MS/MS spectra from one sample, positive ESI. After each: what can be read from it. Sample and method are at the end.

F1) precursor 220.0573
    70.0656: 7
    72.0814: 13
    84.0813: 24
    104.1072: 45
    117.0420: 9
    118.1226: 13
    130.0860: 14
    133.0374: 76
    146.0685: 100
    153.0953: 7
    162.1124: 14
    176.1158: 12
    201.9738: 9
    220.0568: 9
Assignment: Tentative composition C6H15KNO5+. Another ion of the same compound would help confirm this. Observed at 1.3 min.

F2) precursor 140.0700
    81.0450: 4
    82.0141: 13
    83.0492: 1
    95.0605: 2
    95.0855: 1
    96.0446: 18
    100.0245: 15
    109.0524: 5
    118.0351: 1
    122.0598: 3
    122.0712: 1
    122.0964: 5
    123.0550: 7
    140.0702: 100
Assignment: Precursor loses H2O to 122.0598. The ion is C7H10NO2+. Observed at 1.3 min.

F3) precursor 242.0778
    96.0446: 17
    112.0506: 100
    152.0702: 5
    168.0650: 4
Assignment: Tentative composition C9H17KNO4+. Another ion of the same compound would help confirm this. Observed at 1.3 min.

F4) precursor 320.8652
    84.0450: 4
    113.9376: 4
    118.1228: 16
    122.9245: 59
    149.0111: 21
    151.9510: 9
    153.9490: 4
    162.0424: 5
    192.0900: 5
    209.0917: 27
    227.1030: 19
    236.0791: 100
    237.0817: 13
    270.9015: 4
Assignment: Likely inorganic or metal-containing ion. A better scan would help confirm this. (p = 0.50). Observed at 1.3 min.

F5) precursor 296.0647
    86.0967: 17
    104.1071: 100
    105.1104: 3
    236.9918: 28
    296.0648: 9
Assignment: Precursor loses C3H9N to 236.9918. Likely Glycero-3-phosphocholine, C[N+](C)(C)CCOP(=O)([O-])OCC(O)CO (C8H20NO6P, [M+K]+). Likely class: Glycerophospholipids. (p = 0.87). Observed at 1.4 min.
Candidates for C8H20NO6P [M+K]+, with the chance of each: 0.87 Glycero-3-phosphocholine, C[N+](C)(C)CCOP(=O)([O-])OCC(O)CO; 0.13 not listed

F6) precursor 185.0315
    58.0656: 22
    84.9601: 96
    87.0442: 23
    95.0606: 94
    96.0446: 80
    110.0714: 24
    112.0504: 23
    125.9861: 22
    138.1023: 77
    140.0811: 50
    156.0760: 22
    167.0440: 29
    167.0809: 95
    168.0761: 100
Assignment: The ion is C5H10KN2O3+. Another ion of the same compound would help confirm this. Observed at 1.4 min.

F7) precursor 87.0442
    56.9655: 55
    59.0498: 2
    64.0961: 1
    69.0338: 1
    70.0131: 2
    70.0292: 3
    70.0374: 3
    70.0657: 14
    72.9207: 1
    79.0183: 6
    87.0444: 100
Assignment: No annotation. Observed at 1.4 min.

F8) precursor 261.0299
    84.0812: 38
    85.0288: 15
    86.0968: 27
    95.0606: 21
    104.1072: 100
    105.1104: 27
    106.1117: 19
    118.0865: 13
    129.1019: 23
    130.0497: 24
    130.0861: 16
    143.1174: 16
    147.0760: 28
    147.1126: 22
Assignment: Tentative composition C7H14KN2O4S+. Another ion of the same compound would help confirm this. (p = 0.54). Observed at 1.4 min.

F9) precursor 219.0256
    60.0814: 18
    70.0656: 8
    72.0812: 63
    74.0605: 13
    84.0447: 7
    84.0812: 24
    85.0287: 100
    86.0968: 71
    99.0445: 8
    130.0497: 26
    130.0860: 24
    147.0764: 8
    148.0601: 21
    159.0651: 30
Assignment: Low-mass fragments fit 99.0445 C5H7O2+, 85.0287 C4H5O2+. Observed at 1.4 min.

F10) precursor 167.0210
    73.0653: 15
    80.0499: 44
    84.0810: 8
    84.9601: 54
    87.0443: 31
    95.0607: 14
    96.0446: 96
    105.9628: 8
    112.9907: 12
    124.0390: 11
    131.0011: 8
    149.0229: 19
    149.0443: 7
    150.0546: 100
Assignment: Precursor loses 3 H2O to 112.9907. Low-mass fragments fit 96.0446 C5H6NO+, 87.0443 C4H7O2+. Observed at 1.4 min.

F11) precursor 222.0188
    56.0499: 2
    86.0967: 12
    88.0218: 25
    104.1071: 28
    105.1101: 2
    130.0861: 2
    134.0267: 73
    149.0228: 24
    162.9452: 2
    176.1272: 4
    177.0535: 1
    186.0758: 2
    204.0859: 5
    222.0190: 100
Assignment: Likely choline sulfate, C[N+](C)(C)CCOS(=O)(=O)[O-] (C5H13NO4S, [M+K]+). Likely class: Organic sulfuric acids and derivatives. Another ion of the same compound would help confirm this. (p = 0.73). Observed at 1.4 min.

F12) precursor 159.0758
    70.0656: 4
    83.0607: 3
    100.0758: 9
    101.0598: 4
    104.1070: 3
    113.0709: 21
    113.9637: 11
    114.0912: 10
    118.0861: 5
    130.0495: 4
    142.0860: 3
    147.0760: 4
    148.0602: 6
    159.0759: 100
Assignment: Precursor loses CH2O2 to 113.0709. Tentatively 5-hydroxyectoine, CC1=NC(C(=O)O)C(O)CN1 (C6H10N2O3, [M+H]+). Likely class: Carboxylic acids and derivatives. (p = 0.52). Observed at 1.4 min.
Candidates for C6H10N2O3 [M+H]+, with the chance of each: 0.52 5-hydroxyectoine, CC1=NC(C(=O)O)C(O)CN1; 0.48 not listed

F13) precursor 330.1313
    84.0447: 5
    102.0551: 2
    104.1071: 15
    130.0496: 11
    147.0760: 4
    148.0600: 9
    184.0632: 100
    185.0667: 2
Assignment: Low-mass fragments fit 130.0496 C5H8NO3+, 104.1071 C5H14NO+, 84.0447 C4H6NO+. Observed at 1.4 min.

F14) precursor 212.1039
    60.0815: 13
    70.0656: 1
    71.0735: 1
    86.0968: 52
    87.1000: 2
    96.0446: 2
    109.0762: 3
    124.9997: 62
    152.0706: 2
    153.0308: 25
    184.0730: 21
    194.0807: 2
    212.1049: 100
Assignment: Precursor loses C2H4 to 184.0730, C3H9N to 153.0308. Likely 2-[ethoxy(hydroxy)phosphoryl]oxyethyl-trimethylazanium, CCOP(=O)(O)OCC[N+](C)(C)C (C7H19NO4P, [M]+). (p = 0.79). Observed at 1.4 min.
Candidates for C7H19NO4P [M]+, with the chance of each: 0.79 2-[ethoxy(hydroxy)phosphoryl]oxyethyl-trimethylazanium, CCOP(=O)(O)OCC[N+](C)(C)C; 0.21 not listed

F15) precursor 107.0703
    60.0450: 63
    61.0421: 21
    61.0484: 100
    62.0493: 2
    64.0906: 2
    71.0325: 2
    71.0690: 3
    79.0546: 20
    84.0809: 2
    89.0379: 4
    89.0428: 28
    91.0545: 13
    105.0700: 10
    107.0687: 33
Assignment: The ion is C4H11O3+. A better scan would help confirm this. Much of the strong signal is not assigned to this ion. Observed at 1.5 min.

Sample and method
The study covers: Bacteria, Fungi
Mass spectrometer: Q Exactive Plus
Study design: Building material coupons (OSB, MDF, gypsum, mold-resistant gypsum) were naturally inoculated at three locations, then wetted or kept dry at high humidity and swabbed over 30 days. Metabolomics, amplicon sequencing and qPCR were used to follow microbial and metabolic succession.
Material: building material coupon swab
Setting: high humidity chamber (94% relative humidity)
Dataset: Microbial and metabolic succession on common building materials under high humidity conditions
